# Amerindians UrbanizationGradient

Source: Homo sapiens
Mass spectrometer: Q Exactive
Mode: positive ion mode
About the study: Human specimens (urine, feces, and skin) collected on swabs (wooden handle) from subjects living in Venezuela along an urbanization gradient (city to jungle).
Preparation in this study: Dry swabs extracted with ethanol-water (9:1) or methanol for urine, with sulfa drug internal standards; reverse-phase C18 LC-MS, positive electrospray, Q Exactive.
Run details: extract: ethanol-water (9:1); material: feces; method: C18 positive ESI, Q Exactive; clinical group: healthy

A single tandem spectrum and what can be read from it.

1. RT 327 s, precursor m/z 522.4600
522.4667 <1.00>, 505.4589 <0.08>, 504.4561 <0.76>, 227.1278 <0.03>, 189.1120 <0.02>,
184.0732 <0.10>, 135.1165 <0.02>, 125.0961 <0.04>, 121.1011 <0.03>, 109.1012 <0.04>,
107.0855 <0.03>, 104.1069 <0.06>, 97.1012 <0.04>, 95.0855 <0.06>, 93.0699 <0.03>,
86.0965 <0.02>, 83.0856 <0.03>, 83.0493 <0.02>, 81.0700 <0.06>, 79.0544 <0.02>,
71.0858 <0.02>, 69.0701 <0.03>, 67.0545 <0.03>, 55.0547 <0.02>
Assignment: By mass alone: 104.1069 C5H14NO+, 97.1012 C7H13+, 95.0855 C7H11+, 81.0700 C6H9+. No confident formula. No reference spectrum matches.
